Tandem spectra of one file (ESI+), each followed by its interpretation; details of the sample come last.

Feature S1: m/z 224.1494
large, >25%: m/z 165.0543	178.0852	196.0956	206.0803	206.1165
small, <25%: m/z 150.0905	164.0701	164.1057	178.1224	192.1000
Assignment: Low-mass fragments fit 150.0905 C9H12NO+. No confident formula. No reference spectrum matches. RT 115 s.

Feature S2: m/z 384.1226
large, >25%: m/z 160.0420 [C6H10NO2S+]	189.0685	323.1046 [C15H19N2O4S+ (loss of CH3NO2)]
small, <25%: m/z 183.0579 [C8H11N2OS+]	191.0807 [C10H11N2O2+]	229.0635 [C9H13N2O3S+]	277.0992 [C14H17N2O2S+]	295.1099 [C14H19N2O3S+ (loss of C2H3NO3)]	305.0941 [C15H17N2O3S+ (loss of CH5NO3)]	349.0836 [C16H17N2O5S+ (loss of H2O + NH3)]
Assignment: [M+H]+ of C16H21N3O6S; a weak lead is amoxicilloic acid, CC1(C)SC(C(NC(=O)C(N)c2ccc(O)cc2)C(=O)O)NC1C(=O)O or something close to it. Class: Carboxylic acids and derivatives. RT 63 s.
Candidates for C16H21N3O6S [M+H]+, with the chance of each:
amoxicilloic acid, CC1(C)SC(C(NC(=O)C(N)c2ccc(O)cc2)C(=O)O)NC1C(=O)O, p=0.52
CC(C)(S)C(N=CC(NC(=O)C(N)c1ccc(O)cc1)C(=O)O)C(=O)O, p=0.05
something else, p=0.43

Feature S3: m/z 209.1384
large, >25%: m/z 103.0749 [C5H11O2+ from *CCOCCOC]	209.1372 [precursor]
small, <25%: m/z 59.0488 [C3H7O+]	89.0592 [C4H9O2+]	133.0855 [C6H13O3+ (loss of C3H8O2)]	147.1012 [C7H15O3+ from *CCOCCOCCOC]	149.0600	167.0698	177.1118 [C8H17O4+ (loss of CH4O)]	181.0493
Assignment: Likely COCCOCCOCCOCCO (C9H20O5, [M+H]+). Class: Organooxygen compounds. RT 167 s.
Candidates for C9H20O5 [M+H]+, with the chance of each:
COCCOCCOCCOCCO, p=0.79
something else, p=0.21

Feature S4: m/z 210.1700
large, >25%: m/z 115.0747 [C6H11O2+ (loss of C3H13NO2)]
small, <25%: m/z 73.0643 [C4H9O+]	121.0276	164.0697	166.0854	178.0490	178.0849	182.0804	192.0646	192.1004
Assignment: Ion formula probably C9H24NO4+. This ion alone may not settle the call. RT 117 s.

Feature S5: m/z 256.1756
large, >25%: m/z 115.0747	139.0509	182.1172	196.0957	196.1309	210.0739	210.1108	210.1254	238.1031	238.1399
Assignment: Ion formula probably C10H26NO6+. This ion alone may not settle the call. RT 132 s.

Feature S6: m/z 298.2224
large, >25%: m/z 89.0591 [C4H9O2+]	103.0747 [C5H11O2+]	133.0853 [C6H13O3+]	147.1009 [C7H15O3+]	253.1636 [C11H25O6+ (loss of C2H7N)]
small, <25%: m/z 59.0487 [C3H7O+]	177.1114	209.1372 [C9H21O5+ (loss of C4H11NO)]	254.1672	298.2247
Assignment: Ion formula probably C13H32NO6+. RT 179 s.

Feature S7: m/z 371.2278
large, >25%: m/z 89.0591 [C4H9O2+]	133.0854 [C6H13O3+]
small, <25%: m/z 90.0624	107.0697 [C4H11O3+]	134.0887	177.1115 [C8H17O4+]
Assignment: Tentatively Octaethylene glycol, OCCOCCOCCOCCOCCOCCOCCOCCO (C16H34O9, [M+H]+). Class: Organooxygen compounds. RT 172 s.
Candidates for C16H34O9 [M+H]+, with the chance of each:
Octaethylene glycol, OCCOCCOCCOCCOCCOCCOCCOCCO, p=0.57
something else, p=0.43

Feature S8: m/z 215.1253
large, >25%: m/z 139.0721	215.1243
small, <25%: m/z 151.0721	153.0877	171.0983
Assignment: [M+H]+ of C7H14N6O2; a weak lead is 2-N,4-N-bis(methoxymethyl)-1,3,5-triazine-2,4,6-triamine, COCNc1nc(N)nc(NCOC)n1 or something close to it. RT 89 s.
Candidates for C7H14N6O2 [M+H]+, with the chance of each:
2-N,2-N-bis(methoxymethyl)-1,3,5-triazine-2,4,6-triamine, COCN(COC)c1nc(N)nc(N)n1, p=0.30
2-N,4-N-bis(methoxymethyl)-1,3,5-triazine-2,4,6-triamine, COCNc1nc(N)nc(NCOC)n1, p=0.30
something else, p=0.40

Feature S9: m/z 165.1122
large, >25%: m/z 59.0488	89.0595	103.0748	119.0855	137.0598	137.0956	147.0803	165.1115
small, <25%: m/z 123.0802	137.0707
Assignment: Tentatively Triethylene glycol monomethyl ether, COCCOCCOCCO (C7H16O4, [M+H]+). RT 118 s.

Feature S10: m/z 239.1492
large, >25%: m/z 89.0592 [C4H9O2+]	133.0853 [C6H13O3+]
small, <25%: m/z 107.0697 [C4H11O3+]	151.0953 [C6H15O4+ (loss of C4H8O2)]	165.0902	177.1118 [C8H17O4+ (loss of C2H6O2)]	179.1055	195.1232	221.0947	221.1178
Assignment: Tentatively pentaethylene glycol, OCCOCCOCCOCCOCCO (C10H22O6, [M+H]+). Class: Organooxygen compounds. RT 56 s.
Candidates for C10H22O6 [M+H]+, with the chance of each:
pentaethylene glycol, OCCOCCOCCOCCOCCO, p=0.59
something else, p=0.41

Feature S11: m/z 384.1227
large, >25%: m/z 160.0421 [C6H10NO2S+]	189.0686	323.1049 [C15H19N2O4S+ (loss of CH3NO2)]
small, <25%: m/z 183.0580 [C8H11N2OS+]	191.0810 [C10H11N2O2+]	229.0635 [C9H13N2O3S+]	277.0995 [C14H17N2O2S+]	295.1098 [C14H19N2O3S+ (loss of C2H3NO3)]	305.0946 [C15H17N2O3S+ (loss of CH5NO3)]	349.0843 [C16H17N2O5S+ (loss of H2O + NH3)]
Assignment: [M+H]+ of C16H21N3O6S; a weak lead is amoxicilloic acid, CC1(C)SC(C(NC(=O)C(N)c2ccc(O)cc2)C(=O)O)NC1C(=O)O or something close to it. RT 75 s.
Candidates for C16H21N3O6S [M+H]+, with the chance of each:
amoxicilloic acid, CC1(C)SC(C(NC(=O)C(N)c2ccc(O)cc2)C(=O)O)NC1C(=O)O, p=0.57
something else, p=0.43

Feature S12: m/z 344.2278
large, >25%: m/z 87.0434 [C4H7O2+]	175.0958 [C8H15O4+]
small, <25%: m/z 89.0589 [C4H9O2+ from *CCOCCO]	131.0696 [C6H11O3+]	157.0856 [C8H13O3+]	213.0686	263.1476 [C12H23O6+ (loss of C2H11NO2)]	326.1699
Assignment: Likely heptaethylene glycol, OCCOCCOCCOCCOCCOCCOCCO (C14H30O8, [M+NH4]+). RT 143 s.
Candidates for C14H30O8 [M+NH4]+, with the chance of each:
heptaethylene glycol, OCCOCCOCCOCCOCCOCCOCCO, p=0.78
something else, p=0.22

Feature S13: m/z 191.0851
large, >25%: m/z 114.0544 [C5H8NO2+ (loss of C2H7NS)]	120.0473 [C4H10NOS+ (loss of C3H5NO)]	149.0738 [C5H13N2OS+ (loss of C2H2O)]	191.0835 [precursor]
small, <25%: m/z 103.0207 [C4H7OS+ (loss of C3H8N2O)]	114.0370 [C5H8NS+ (loss of C2H7NO2)]	145.1006	163.1111	173.0955	174.0578 [C7H12NO2S+ (loss of NH3)]
Assignment: Likely formula C7H14N2O2S ([M+H]+, ion C7H15N2O2S+). Class: Carboxylic acids and derivatives. RT 62 s.
Candidates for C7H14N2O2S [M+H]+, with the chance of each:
S-[2-(3-aminopropanoylamino)ethyl] ethanethioate, CC(=O)SCCNC(=O)CCN, p=0.38
CC(=O)NCCC(=O)SCCN (in silico), p=0.04
something else, p=0.58

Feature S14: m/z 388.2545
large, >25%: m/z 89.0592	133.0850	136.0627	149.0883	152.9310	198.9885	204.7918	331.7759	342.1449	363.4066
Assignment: Likely Octaethylene glycol, OCCOCCOCCOCCOCCOCCOCCOCCO (C16H34O9, [M+NH4]+). RT 173 s.

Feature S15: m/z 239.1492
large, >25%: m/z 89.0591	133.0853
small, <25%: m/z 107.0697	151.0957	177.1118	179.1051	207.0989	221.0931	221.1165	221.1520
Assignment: Ranked ion formulas (unconfirmed): C10H23O6+ 0.80. The first would be C10H22O6 as [M+H]+. Under C10H23O6+: fragment formulas: 177.1118 C8H17O4+, 151.0957 C6H15O4+, 133.0853 C6H13O3+, 107.0697 C4H11O3+, 89.0591 C4H9O2+. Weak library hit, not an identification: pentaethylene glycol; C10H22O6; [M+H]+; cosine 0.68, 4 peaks. RT 82 s.

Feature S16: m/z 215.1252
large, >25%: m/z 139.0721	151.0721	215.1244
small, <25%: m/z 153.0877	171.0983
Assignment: [M+H]+ of C7H14N6O2; a weak lead is 2-N,4-N-bis(methoxymethyl)-1,3,5-triazine-2,4,6-triamine, COCNc1nc(N)nc(NCOC)n1 or something close to it. RT 87 s.
Candidates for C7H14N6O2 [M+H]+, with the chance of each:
2-N,2-N-bis(methoxymethyl)-1,3,5-triazine-2,4,6-triamine, COCN(COC)c1nc(N)nc(N)n1, p=0.30
2-N,4-N-bis(methoxymethyl)-1,3,5-triazine-2,4,6-triamine, COCNc1nc(N)nc(NCOC)n1, p=0.30
something else, p=0.40

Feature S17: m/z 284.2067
large, >25%: m/z 89.0591 [C4H9O2+]	133.0852 [C6H13O3+]	239.1481 [C10H23O6+ (loss of C2H7N)]
small, <25%: m/z 134.0256	151.0955 [C6H15O4+]	152.0558	177.1107	238.1170	266.0628	266.1375
Assignment: Likely formula C12H26O6 ([M+NH4]+, ion C12H30NO6+). Class: Organooxygen compounds. A better scan would help confirm this. RT 64 s.
Candidates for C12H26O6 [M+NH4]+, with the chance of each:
3,6,9,12,15-Pentaoxaheptadecan-1-ol, CCOCCOCCOCCOCCOCCO, p=0.49
something else, p=0.51

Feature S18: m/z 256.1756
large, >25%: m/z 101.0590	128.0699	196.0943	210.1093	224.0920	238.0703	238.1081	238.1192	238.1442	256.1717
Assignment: Ion formula probably C10H26NO6+. This ion alone may not settle the call. RT 105 s.

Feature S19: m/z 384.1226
large, >25%: m/z 160.0421 [C6H10NO2S+]	189.0686	323.1051 [C15H19N2O4S+ (loss of CH3NO2)]
small, <25%: m/z 183.0579 [C8H11N2OS+]	191.0810 [C10H11N2O2+]	229.0635 [C9H13N2O3S+]	277.0997 [C14H17N2O2S+]	295.1104 [C14H19N2O3S+ (loss of C2H3NO3)]	305.0943 [C15H17N2O3S+ (loss of CH5NO3)]	349.0835 [C16H17N2O5S+ (loss of H2O + NH3)]
Assignment: [M+H]+ of C16H21N3O6S; a weak lead is amoxicilloic acid, CC1(C)SC(C(NC(=O)C(N)c2ccc(O)cc2)C(=O)O)NC1C(=O)O or something close to it. Class: Carboxylic acids and derivatives. RT 76 s.
Candidates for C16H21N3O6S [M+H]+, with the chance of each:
amoxicilloic acid, CC1(C)SC(C(NC(=O)C(N)c2ccc(O)cc2)C(=O)O)NC1C(=O)O, p=0.52
CC(C)(S)C(N=CC(NC(=O)C(N)c1ccc(O)cc1)C(=O)O)C(=O)O, p=0.05
something else, p=0.43

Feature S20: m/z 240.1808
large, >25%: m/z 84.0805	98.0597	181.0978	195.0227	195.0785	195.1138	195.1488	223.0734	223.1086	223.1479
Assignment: Ion formula C10H26NO5+; adduct and structure open. A better scan would help confirm this. Some main peaks are unassigned, so the spectrum may be mixed. RT 91 s.

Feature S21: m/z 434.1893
large, >25%: m/z 434.1876 [precursor]
small, <25%: m/z 148.0597 [C5H10NO4+]	169.0964 [C8H13N2O2+]	201.0687	257.1959 [C12H25N4O2+]	306.1293 [C12H24N3O2S2+]	323.1558 [C12H27N4O2S2+]	374.1664 [C15H28N5O2S2+ (loss of C2H4O2)]	392.1772 [C15H30N5O3S2+ (loss of C2H2O)]	416.1777 [C17H30N5O3S2+ (loss of H2O)]
Assignment: Likely formula C17H31N5O4S2 ([M+H]+, ion C17H32N5O4S2+). A better scan would help confirm this. RT 59 s.

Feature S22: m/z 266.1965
large, >25%: m/z 190.1432 [C9H20NO3+ (loss of C3H8O2)]	266.1954 [precursor]
small, <25%: m/z 146.1174 [C7H16NO2+]	248.1853 [C12H26NO4+ (loss of H2O)]
Assignment: Likely formula C12H27NO5 ([M+H]+, ion C12H28NO5+). RT 62 s.
Candidates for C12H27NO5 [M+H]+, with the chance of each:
CC(O)COCCN(CCO)CCOCC(C)O (in silico), p=0.15
OCCCOCCN(CCO)CCOCCCO (in silico), p=0.05
something else, p=0.80

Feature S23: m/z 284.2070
large, >25%: m/z 89.0591 [C4H9O2+]	133.0854 [C6H13O3+]	140.0331	239.1479 [C10H23O6+ (loss of C2H7N)]
small, <25%: m/z 100.0754	170.1366	177.1115	195.0757	224.0711	266.1346
Assignment: Likely formula C12H26O6 ([M+NH4]+, ion C12H30NO6+). Class: Organooxygen compounds. A better scan would help confirm this. RT 75 s.
Candidates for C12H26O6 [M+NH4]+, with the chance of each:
3,6,9,12,15-Pentaoxaheptadecan-1-ol, CCOCCOCCOCCOCCOCCO, p=0.49
something else, p=0.51

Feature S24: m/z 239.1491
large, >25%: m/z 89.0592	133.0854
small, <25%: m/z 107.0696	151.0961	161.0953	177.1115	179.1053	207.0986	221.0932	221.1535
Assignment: Ranked ion formulas (unconfirmed): C10H23O6+ 0.74. The first would be C10H22O6 as [M+H]+. Under C10H23O6+: peaks explained: 177.1115 C8H17O4+, 151.0961 C6H15O4+, 133.0854 C6H13O3+, 107.0696 C4H11O3+, 89.0592 C4H9O2+. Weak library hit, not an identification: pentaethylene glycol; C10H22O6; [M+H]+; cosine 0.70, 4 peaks. RT 81 s.

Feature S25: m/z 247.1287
large, >25%: m/z 72.0803 [C4H10N+]	118.0856 [C5H12NO2+]	184.0961 [C9H14NO3+ (loss of CH5NO2)]	230.1012 [C10H16NO5+ (loss of NH3)]
small, <25%: m/z 84.0438 [C4H6NO+]	126.0366	130.0493 [C5H8NO3+]	187.1478	229.0640	229.1200
Assignment: Tentatively gamma-glutamylvaline, CC(C)C(NC(=O)CCC(N)C(=O)O)C(=O)O (C10H18N2O5, [M+H]+). Class: Carboxylic acids and derivatives. RT 72 s.
Candidates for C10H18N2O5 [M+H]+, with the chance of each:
gamma-glutamylvaline, CC(C)C(NC(=O)CCC(N)C(=O)O)C(=O)O, p=0.68
2-amino-5-[[(1S)-1-carboxybutyl]amino]-5-oxopentanoic acid, CCCC(NC(=O)CCC(N)C(=O)O)C(=O)O, p=0.08
something else, p=0.24

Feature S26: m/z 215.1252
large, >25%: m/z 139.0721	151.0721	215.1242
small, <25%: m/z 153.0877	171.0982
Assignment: [M+H]+ of C7H14N6O2; a weak lead is 2-N,4-N-bis(methoxymethyl)-1,3,5-triazine-2,4,6-triamine, COCNc1nc(N)nc(NCOC)n1 or something close to it. RT 77 s.
Candidates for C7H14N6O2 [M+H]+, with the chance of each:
2-N,2-N-bis(methoxymethyl)-1,3,5-triazine-2,4,6-triamine, COCN(COC)c1nc(N)nc(N)n1, p=0.30
2-N,4-N-bis(methoxymethyl)-1,3,5-triazine-2,4,6-triamine, COCNc1nc(N)nc(NCOC)n1, p=0.30
something else, p=0.40

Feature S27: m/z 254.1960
large, >25%: m/z 103.0747 [C5H11O2+]	133.0852 [C6H13O3+]	209.1374 [C9H21O5+ (loss of C2H7N)]
small, <25%: m/z 59.0487 [C3H7O+]	89.0590 [C4H9O2+]	98.0593	147.1008	195.1120	236.1255	254.1950 [precursor]
Assignment: Likely formula C11H24O5 ([M+NH4]+, ion C11H28NO5+). Class: Organooxygen compounds. RT 153 s.
Candidates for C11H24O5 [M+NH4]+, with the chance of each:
1-[2-[2-(2-ethoxyethoxy)ethoxy]ethoxy]-2-methoxyethane, CCOCCOCCOCCOCCOC, p=0.21
something else, p=0.79

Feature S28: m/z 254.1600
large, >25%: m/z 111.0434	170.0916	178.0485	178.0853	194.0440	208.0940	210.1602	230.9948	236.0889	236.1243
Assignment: Ion formula C10H24NO6+; adduct and structure open. A better scan would help confirm this. RT 100 s.

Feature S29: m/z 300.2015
large, >25%: m/z 89.0591 [C4H9O2+ from *CCOCCO]	133.0853 [C6H13O3+ from *CCOCCOCCO]	177.1114	240.1586	283.1741 [C12H27O7+ (loss of NH3)]
small, <25%: m/z 115.0748 [C6H11O2+]	195.1224 [C8H19O5+ from *OCCOCCOCCOCCO]	226.1429	239.1485 [C10H23O6+ from *OCCOCCOCCOCCOCCO]	282.1456
Assignment: Likely Hexaethylene glycol, OCCOCCOCCOCCOCCOCCO (C12H26O7, [M+NH4]+). Class: Organooxygen compounds. RT 159 s.
Candidates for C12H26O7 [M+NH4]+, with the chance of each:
Hexaethylene glycol, OCCOCCOCCOCCOCCOCCO, p=0.90
something else, p=0.10

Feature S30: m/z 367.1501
large, >25%: m/z 229.0964 [C13H13N2O2+]	230.0804 [C13H12NO3+]	247.1069 [C13H15N2O3+]	332.1117 [C17H18NO6+ (loss of H2O + NH3)]
small, <25%: m/z 144.0802 [C10H10N+]	188.0700 [C11H10NO2+]	202.0856 [C12H12NO2+]	258.1116 [C15H16NO3+]	350.1222 [C17H20NO7+ (loss of NH3)]	367.1490 [precursor]
Assignment: [M+H]+ of C17H22N2O7; probably 1-beta-D-Glucopyranosyl-L-tryptophan, NC(Cc1cn(C2OC(CO)C(O)C(O)C2O)c2ccccc12)C(=O)O or a near isomer. RT 69 s.
Candidates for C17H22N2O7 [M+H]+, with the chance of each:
Tryptophan 2-C-mannoside, NC(Cc1c(C2OC(CO)C(O)C(O)C2O)[nH]c2ccccc12)C(=O)O, p=0.30
O=C(O)C1Cc2c([nH]c3ccccc23)C(C(O)C(O)C(O)C(O)CO)N1, p=0.12
1-beta-D-Glucopyranosyl-L-tryptophan, NC(Cc1cn(C2OC(CO)C(O)C(O)C2O)c2ccccc12)C(=O)O, p=0.10
something else, p=0.48

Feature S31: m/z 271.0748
large, >25%: m/z 140.0159 [C6H6NOS+]	182.0264 [C8H8NO2S+ from *Sc1cc(NC(C)=O)ccc1O]	208.0420 [C10H10NO2S+ (loss of CH5NO2)]
small, <25%: m/z 166.0314 [C8H8NOS+]	225.0691 [C10H13N2O2S+ (loss of CH2O2)]	253.1190	271.0729 [precursor]
Assignment: Likely 3-(Cystein-S-yl)paracetamol, CC(=O)Nc1ccc(O)c(SCC(N)C(=O)O)c1 (C11H14N2O4S, [M+H]+). Class: Carboxylic acids and derivatives. RT 81 s.
Candidates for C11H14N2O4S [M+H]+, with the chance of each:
3-(Cystein-S-yl)paracetamol, CC(=O)Nc1ccc(O)c(SCC(N)C(=O)O)c1, p=0.75
something else, p=0.25

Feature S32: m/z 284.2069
large, >25%: m/z 89.0592 [C4H9O2+]	133.0853 [C6H13O3+]	239.1483 [C10H23O6+ (loss of C2H7N)]
small, <25%: m/z 101.0594 [C5H9O2+]	152.0557	177.1115	187.1078	256.1290	266.1100	266.1400
Assignment: Likely formula C12H26O6 ([M+NH4]+, ion C12H30NO6+). Class: Organooxygen compounds. A better scan would help confirm this. RT 63 s.
Candidates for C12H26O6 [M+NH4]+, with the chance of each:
3,6,9,12,15-Pentaoxaheptadecan-1-ol, CCOCCOCCOCCOCCOCCO, p=0.49
something else, p=0.51

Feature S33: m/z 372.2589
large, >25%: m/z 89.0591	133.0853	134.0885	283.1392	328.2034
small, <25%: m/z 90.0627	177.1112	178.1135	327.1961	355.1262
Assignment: Tentatively CCOCCOCCOCCOCCOCCOCCOCCO (C16H34O8, [M+NH4]+). Some main peaks are unassigned, so the spectrum may be mixed. RT 177 s.

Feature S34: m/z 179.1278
large, >25%: m/z 73.0643 [C4H9O+]	89.0592 [C4H9O2+ (loss of C4H10O2)]	117.0905 [C6H13O2+ (loss of C2H6O2)]	133.0854 [C6H13O3+ (loss of C2H6O)]
small, <25%: m/z 119.0852	137.1067	151.0750	161.0956	161.1069	179.1277 [precursor]
Assignment: Tentatively 2-[2-(2-Ethoxyethoxy)ethoxy]ethanol, CCOCCOCCOCCO (C8H18O4, [M+H]+). RT 165 s.
Candidates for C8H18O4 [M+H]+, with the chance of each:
2-[2-(2-Ethoxyethoxy)ethoxy]ethanol, CCOCCOCCOCCO, p=0.61
something else, p=0.39

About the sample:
Source given for the study: environmental samples
MS platform: LTQ Orbitrap Elite
Material: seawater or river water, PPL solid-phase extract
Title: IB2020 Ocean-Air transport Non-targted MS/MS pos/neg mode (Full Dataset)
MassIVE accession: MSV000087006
